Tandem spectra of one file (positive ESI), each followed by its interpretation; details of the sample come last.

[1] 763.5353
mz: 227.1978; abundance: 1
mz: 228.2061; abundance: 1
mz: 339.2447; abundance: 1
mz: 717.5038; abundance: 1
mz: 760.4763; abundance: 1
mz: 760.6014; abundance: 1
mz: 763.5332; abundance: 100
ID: The ion is C42H76NaO10+. This ion alone may not settle the call. tR 9.5 min.

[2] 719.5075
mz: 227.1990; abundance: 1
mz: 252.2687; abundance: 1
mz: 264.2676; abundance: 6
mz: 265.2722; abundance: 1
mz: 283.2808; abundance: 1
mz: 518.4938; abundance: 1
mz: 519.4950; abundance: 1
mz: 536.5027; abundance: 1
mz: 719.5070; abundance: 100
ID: The ion is C40H72NaO9+. This ion alone may not settle the call. tR 9.5 min.

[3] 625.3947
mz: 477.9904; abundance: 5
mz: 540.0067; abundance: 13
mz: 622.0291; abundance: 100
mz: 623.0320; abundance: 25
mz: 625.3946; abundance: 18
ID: Best ion formula, uncertain: C32H58NaO10+. This ion alone may not settle the call. Much of the strong signal is not assigned to this ion. tR 9.7 min.

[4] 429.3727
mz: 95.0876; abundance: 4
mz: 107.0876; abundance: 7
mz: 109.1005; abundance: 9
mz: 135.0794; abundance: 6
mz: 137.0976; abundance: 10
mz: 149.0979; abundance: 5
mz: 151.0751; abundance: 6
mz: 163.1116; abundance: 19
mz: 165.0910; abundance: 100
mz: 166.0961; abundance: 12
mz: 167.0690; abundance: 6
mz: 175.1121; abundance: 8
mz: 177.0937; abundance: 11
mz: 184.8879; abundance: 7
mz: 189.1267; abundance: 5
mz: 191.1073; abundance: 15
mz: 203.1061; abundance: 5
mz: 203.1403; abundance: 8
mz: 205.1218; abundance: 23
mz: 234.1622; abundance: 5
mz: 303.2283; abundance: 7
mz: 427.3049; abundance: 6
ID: The ion is C29H49O2+. A better scan would help confirm this. tR 9.7 min.
Assigned peaks: 109.1005 C8H13+; 135.0794 C9H11O+; 151.0751 C9H11O2+; 163.1116 C11H15O+; 165.0910 C10H13O2+; 175.1121 C12H15O+; 189.1267 C13H17O+; 191.1073 C12H15O2+; 203.1061 C13H15O2+; 205.1218 C13H17O2+
Ranked candidates for C29H48O2 [M+H]+: C=C(C)CCCC(C)CCCC(C)CCCC1(C)CCc2c(C)c(O)c(C)c(C)c2O1, p=0.30; C=C(C)C(CCC(C)CCCC(C)C)CCC1(C)CCc2c(C)c(O)c(C)c(C)c2O1, p=0.03; other, p=0.67

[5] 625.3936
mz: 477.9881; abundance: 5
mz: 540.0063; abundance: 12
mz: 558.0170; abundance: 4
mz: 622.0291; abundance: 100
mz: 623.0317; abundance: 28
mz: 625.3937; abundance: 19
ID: Best ion formula, uncertain: C32H58NaO10+. This ion alone may not settle the call. Much of the strong signal is not assigned to this ion. tR 9.8 min.

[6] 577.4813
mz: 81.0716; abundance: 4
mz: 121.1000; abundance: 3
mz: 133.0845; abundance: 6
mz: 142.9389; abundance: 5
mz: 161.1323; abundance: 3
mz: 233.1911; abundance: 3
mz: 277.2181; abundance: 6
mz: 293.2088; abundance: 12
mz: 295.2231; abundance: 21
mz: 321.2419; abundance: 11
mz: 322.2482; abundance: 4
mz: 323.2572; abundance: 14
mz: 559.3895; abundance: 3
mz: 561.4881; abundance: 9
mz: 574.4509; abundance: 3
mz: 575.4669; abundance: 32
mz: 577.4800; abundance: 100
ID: Best ion formula, uncertain: C34H66NaO5+. tR 9.8 min.
Assigned peaks: 121.1000 C9H13+; 161.1323 C12H17+; 233.1911 C16H25O+; 295.2231 C16H32NaO3+; 321.2419 C18H34NaO3+; 577.4800 C34H66NaO5+ (precursor)

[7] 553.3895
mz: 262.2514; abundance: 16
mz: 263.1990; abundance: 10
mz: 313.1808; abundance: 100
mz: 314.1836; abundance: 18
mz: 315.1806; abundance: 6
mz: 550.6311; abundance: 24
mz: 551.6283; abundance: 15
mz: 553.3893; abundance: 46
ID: Best ion formula, uncertain: C30H58NaO5S+. tR 9.8 min.
Ranked candidates for C30H58O5S [M+Na]+: Didodecyl 3,3'-sulphinylbispropionate, CCCCCCCCCCCCOC(=O)CC[S+]([O-])CCC(=O)OCCCCCCCCCCCC, p=0.37; other, p=0.63

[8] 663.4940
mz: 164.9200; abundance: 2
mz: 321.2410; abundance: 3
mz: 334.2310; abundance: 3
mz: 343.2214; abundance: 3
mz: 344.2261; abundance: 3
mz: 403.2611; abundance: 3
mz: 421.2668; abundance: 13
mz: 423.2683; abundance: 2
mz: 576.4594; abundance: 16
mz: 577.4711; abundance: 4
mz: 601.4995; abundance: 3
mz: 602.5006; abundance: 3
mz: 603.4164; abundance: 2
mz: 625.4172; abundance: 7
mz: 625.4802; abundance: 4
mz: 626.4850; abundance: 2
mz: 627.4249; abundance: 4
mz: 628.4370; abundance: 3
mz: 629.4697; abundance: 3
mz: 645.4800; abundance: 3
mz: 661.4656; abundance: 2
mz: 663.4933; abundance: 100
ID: Tentatively Topostin D (D640), CCCCCCCCCCCCCC(CC(=O)NCC(=O)NC(CO)C(=O)O)OC(=O)CCCCCCCCCCCC(C)C or a related isomer (C36H68N2O7, [M+Na]+). A better scan would help confirm this. tR 9.9 min.
Assigned peaks: 334.2310 C24H30O+•; 421.2668 C21H38N2NaO5+; 423.2683 C22H40NaO6+; 645.4800 C36H66N2NaO6+ (H2O lost); 663.4933 C36H68N2NaO7+ (precursor)
Ranked candidates for C36H68N2O7 [M+Na]+: CC(C)CCCCCCCCCCCC(=O)OC(CCCCCCCCCCC(C)C)CC(=O)NCC(=O)NC(CO)C(=O)O, p=0.30; Topostin D (D640), CCCCCCCCCCCCCC(CC(=O)NCC(=O)NC(CO)C(=O)O)OC(=O)CCCCCCCCCCCC(C)C, p=0.10; NAGlySer 15:0/16:0, CCCCCCCCCCCCCCC(=O)OC(CCCCCCCC)CCCCCCC(=O)NCC(=O)NC(CO)C(=O)O, p=0.04; CC(C)CCCCCCCCCCCC(CC(=O)NCC(=O)NC(CO)C(=O)O)OC(=O)CCCCCCCCCCC(C)C (in silico), p=0.03; other, p=0.53

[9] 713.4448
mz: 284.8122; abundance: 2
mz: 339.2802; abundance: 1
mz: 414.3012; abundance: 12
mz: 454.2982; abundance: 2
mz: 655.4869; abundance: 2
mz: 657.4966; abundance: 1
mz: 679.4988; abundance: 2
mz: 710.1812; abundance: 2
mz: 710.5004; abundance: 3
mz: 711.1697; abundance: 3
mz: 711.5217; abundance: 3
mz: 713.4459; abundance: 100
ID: Best ion formula, uncertain: C36H66NaO12+. This ion alone may not settle the call. tR 9.9 min.

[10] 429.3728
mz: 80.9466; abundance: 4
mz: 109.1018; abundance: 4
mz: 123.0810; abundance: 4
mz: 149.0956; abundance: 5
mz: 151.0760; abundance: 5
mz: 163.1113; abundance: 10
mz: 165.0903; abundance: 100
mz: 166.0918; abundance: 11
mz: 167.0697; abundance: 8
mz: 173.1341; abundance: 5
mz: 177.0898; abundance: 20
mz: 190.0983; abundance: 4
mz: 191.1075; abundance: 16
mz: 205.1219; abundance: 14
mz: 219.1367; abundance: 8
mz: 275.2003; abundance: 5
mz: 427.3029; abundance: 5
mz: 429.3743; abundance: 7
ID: Best ion formula, uncertain: C29H49O2+. tR 9.9 min.
Assigned peaks: 109.1018 C8H13+; 123.0810 C8H11O+; 149.0956 C10H13O+; 151.0760 C9H11O2+; 163.1113 C11H15O+; 165.0903 C10H13O2+; 177.0898 C11H13O2+; 191.1075 C12H15O2+; 205.1219 C13H17O2+; 219.1367 C14H19O2+; 275.2003 C18H27O2+; 429.3743 C29H49O2+ (precursor)
Ranked candidates: Cc1c(C)c2c(c(C)c1O)C=CC(C)(CCCC(C)CCCC(C)CCCC(C)C)O2 as [M+H]+, p=0.30; Tocopherylquinone, CC1=C(C)C(=O)C(CCC(C)(O)CCCC(C)CCCC(C)CCCC(C)C)=C(C)C1=O as [M+H-H2O]+, p=0.07; other, p=0.63

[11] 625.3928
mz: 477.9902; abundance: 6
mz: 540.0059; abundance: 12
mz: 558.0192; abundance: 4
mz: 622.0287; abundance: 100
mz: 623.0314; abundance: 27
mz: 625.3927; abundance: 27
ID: The ion is C32H58NaO10+. This ion alone may not settle the call. Much of the strong signal is not assigned to this ion. tR 10.0 min.

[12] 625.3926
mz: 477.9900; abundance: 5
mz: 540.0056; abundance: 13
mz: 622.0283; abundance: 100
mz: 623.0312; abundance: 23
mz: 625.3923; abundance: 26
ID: The ion is C32H58NaO10+. This ion alone may not settle the call. Much of the strong signal is not assigned to this ion. tR 10.0 min.

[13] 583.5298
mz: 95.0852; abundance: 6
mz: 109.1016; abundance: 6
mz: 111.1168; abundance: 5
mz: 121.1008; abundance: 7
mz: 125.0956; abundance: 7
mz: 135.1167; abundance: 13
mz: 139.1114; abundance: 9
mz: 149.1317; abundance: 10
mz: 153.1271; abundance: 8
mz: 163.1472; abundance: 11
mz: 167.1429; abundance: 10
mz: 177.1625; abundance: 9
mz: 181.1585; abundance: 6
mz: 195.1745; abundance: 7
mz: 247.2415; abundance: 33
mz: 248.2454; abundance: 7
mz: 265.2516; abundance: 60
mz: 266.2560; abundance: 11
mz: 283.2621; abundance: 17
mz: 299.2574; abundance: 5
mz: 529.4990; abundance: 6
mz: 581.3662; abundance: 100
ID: The ion is C36H71O5+. Likely class: Fatty Acyls. tR 10.2 min.
Assigned peaks: 95.0852 C7H11+; 109.1016 C8H13+; 111.1168 C8H15+; 121.1008 C9H13+; 125.0956 C8H13O+; 135.1167 C10H15+; 139.1114 C9H15O+; 149.1317 C11H17+; 153.1271 C10H17O+; 163.1472 C12H19+; 167.1429 C11H19O+; 177.1625 C13H21+; 181.1585 C12H21O+; 195.1745 C13H23O+; 247.2415 C18H31+; 265.2516 C18H33O+; 283.2621 C18H35O2+; 299.2574 C18H35O3+; 529.4990 C36H65O2+ (3 H2O lost)

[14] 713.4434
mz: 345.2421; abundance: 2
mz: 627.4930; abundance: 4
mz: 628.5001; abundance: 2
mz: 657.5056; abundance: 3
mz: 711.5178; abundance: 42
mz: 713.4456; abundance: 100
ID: Best ion formula, uncertain: C36H66NaO12+. This ion alone may not settle the call. tR 10.2 min.

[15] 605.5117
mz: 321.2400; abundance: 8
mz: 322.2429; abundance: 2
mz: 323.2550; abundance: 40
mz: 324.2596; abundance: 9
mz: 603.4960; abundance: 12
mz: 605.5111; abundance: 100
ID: C36H70NaO5+; most likely C36H70O5 as [M+Na]+. No structure assigned. This ion alone may not settle the call. tR 10.2 min.

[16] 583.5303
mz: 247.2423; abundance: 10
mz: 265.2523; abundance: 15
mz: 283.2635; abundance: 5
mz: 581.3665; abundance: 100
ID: C36H71O5+; most likely C36H70O5 as [M+H]+. No structure assigned. Much of the strong signal is not assigned to this ion. tR 10.2 min.

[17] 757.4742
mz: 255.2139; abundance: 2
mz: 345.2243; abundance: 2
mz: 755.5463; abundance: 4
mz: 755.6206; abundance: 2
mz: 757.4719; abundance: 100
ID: Best ion formula, uncertain: C44H71KNaO6+. This ion alone may not settle the call. tR 10.2 min.

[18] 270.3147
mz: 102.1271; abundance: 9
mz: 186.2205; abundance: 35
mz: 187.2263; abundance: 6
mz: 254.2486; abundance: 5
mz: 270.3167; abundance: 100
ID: Best ion formula, uncertain: C18H40N+. tR 10.3 min.
Assigned peaks: 102.1271 C6H16N+; 186.2205 C12H28N+ (C6H12 lost); 270.3167 C18H40N+ (precursor)

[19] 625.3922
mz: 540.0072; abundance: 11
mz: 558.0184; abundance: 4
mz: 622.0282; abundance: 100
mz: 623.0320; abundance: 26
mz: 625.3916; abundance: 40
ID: Best ion formula, uncertain: C32H58NaO10+. This ion alone may not settle the call. Much of the strong signal is not assigned to this ion. tR 10.3 min.

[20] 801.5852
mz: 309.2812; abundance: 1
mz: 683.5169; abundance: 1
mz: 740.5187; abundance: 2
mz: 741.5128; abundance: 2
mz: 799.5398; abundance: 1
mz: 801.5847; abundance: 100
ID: C46H82NaO9+; most likely C46H82O9 as [M+Na]+. No structure assigned. This ion alone may not settle the call. tR 10.4 min.
Assigned peaks: 683.5169 C41H72NaO6+; 801.5847 C46H82NaO9+ (precursor)

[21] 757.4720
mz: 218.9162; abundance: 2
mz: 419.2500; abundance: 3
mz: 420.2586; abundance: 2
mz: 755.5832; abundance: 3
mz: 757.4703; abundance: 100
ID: Best ion formula, uncertain: C38H70NaO13+. This ion alone may not settle the call. tR 10.4 min.

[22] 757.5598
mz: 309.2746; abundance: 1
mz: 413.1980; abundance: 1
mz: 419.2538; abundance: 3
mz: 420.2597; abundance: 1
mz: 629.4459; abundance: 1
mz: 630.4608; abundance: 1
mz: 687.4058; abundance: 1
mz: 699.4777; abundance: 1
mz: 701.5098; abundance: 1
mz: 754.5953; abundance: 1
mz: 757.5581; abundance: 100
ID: Best ion formula, uncertain: C44H78NaO8+. This ion alone may not settle the call. tR 10.5 min.

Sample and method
Species: Homo sapiens
Mass spectrometer: maXis
Preparation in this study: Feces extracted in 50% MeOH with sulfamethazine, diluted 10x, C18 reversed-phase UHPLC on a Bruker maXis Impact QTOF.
Sample: clinical group: HIV infection with opioid and methamphetamine addiction; material: feces; treatment: with buffer; extract: 50% methanol; method: C18 RP-UHPLC, Bruker maXis Impact
Study: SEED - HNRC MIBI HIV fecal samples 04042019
Tags: CMI, SEED, HIV, fecal, Human
